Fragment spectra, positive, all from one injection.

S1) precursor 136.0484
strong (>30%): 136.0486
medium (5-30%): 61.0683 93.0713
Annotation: Tentative composition C4H7N3NaO+. Another ion of the same compound would help confirm this. tR 78 s.

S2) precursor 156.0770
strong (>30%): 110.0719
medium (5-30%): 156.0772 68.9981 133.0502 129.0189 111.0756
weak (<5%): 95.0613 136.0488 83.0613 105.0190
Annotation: Likely histidine, NC(Cc1c[nH]cn1)C(=O)O (C6H9N3O2, [M+H]+). Class: Carboxylic acids and derivatives. tR 78 s.
Structure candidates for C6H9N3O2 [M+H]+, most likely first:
  histidine, NC(Cc1c[nH]cn1)C(=O)O 0.85
  [2-amino-2-(1H-imidazol-5-yl)ethyl] formate, NC(COC=O)c1cnc[nH]1 0.04
  none of these 0.11
Peak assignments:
  m/z 68.9981 C3HO2+ (loss of C3H9N3)
  m/z 95.0613 C5H7N2+ (loss of CH3NO2)
  m/z 110.0719 C5H8N3+ histidine immonium
  m/z 156.0772 C6H10N3O2+ (precursor)

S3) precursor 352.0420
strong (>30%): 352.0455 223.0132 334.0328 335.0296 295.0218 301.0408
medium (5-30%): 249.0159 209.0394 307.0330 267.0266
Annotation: Mass differences fit H2O to 334.0328. tR 84 s.

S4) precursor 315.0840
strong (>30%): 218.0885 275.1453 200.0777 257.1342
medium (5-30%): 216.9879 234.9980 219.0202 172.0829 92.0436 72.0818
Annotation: Ion formula C12H20KO7+; adduct and structure open. Another ion of the same compound would help confirm this. Some main peaks are unassigned, so the spectrum may be mixed. tR 86 s.

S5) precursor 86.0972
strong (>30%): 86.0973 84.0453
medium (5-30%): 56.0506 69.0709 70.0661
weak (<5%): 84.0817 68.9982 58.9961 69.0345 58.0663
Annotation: Mass differences fit NH3 to 69.0709. Low-mass fragments fit 70.0661 C4H8N+, 69.0709 C5H9+, 56.0506 C3H6N+. tR 87 s.

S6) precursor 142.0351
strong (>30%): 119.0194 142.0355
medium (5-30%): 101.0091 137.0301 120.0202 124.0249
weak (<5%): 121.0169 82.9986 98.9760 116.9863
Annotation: Reads as magnesium adduct ion (MgC4H8NO3+). tR 93 s.

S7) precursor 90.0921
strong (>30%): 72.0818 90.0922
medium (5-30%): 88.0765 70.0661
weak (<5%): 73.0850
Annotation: Likely formula C4H11NO ([M+H]+, ion C4H12NO+). tR 98 s.
Structure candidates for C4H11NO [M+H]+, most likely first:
  Dimethylethanolamine, CN(C)CCO 0.20
  2-(ethylamino)ethanol, CCNCCO 0.04
  none of these 0.76
Peak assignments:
  m/z 72.0818 C4H10N+ (loss of H2O)
  m/z 90.0922 C4H12NO+ (precursor)

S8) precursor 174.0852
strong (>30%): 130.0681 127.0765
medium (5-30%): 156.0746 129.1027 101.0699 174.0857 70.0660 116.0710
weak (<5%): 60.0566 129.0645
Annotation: Mass differences fit H2O to 156.0746. tR 120 s.

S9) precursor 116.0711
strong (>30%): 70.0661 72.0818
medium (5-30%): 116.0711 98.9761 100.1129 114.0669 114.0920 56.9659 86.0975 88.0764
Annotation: Tentatively Proline, O=C(O)C1CCCN1 or a related isomer (C5H9NO2, [M+H]+). tR 127 s.
Structure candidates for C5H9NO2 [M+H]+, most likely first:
  Proline, O=C(O)C1CCCN1 0.47
  none of these 0.53
Peak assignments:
  m/z 70.0661 C4H8N+ (loss of CH2O2)
  m/z 72.0818 C4H10N+ (loss of CO2)
  m/z 88.0764 C4H10NO+ (loss of CO)
  m/z 116.0711 C5H10NO2+ (precursor)

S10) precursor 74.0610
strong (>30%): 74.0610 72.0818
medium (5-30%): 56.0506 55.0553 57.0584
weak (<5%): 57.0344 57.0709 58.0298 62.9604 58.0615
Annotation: Tentative composition C3H8NO+. tR 132 s.

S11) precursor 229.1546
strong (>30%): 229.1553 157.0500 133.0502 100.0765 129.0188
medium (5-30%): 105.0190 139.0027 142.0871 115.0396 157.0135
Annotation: Tentative composition C11H21N2O3+. The call may need more than this one scan. Some main peaks are unassigned, so the spectrum may be mixed. tR 135 s.

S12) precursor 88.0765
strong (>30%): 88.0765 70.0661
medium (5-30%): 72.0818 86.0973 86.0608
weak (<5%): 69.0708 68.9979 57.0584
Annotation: Tentative composition C4H10NO+. tR 161 s.
Peak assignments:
  m/z 70.0661 C4H8N+ (loss of H2O)
  m/z 88.0765 C4H10NO+ (precursor)

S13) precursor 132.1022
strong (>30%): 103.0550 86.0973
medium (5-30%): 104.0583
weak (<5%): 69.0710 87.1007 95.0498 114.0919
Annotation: Tentatively Leucine, CC(C)CC(N)C(=O)O or a related isomer (C6H13NO2, [M+H]+). Some main peaks are unassigned, so the spectrum may be mixed. tR 241 s.

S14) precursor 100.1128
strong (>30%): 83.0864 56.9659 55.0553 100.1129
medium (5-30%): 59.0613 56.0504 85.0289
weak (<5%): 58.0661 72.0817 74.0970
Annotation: Likely Cyclohexylamine, NC1CCCCC1 (C6H13N, [M+H]+). Class: Organonitrogen compounds. tR 299 s.
Structure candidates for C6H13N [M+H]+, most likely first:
  Cyclohexylamine, NC1CCCCC1 0.81
  none of these 0.19
Peak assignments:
  m/z 55.0553 C4H7+ (loss of C2H7N)
  m/z 56.0504 C3H6N+ (loss of C3H8)
  m/z 83.0864 C6H11+ (loss of NH3)
  m/z 100.1129 C6H14N+ (precursor)

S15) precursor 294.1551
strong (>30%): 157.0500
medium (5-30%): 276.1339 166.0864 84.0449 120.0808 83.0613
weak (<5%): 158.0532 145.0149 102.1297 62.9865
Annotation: Likely Triethyl citrate, CCOC(=O)CC(O)(CC(=O)OCC)C(=O)OCC or a close isomer (C12H20O7, [M+NH4]+). tR 338 s.
Structure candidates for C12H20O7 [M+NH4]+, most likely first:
  Triethyl citrate, CCOC(=O)CC(O)(CC(=O)OCC)C(=O)OCC 0.40
  none of these 0.60
Peak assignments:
  m/z 157.0500 C7H9O4+
  m/z 166.0864 C9H12NO2+

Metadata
Species: Homo sapiens
Instrument: Q Exactive
Material: cultured cells
Study: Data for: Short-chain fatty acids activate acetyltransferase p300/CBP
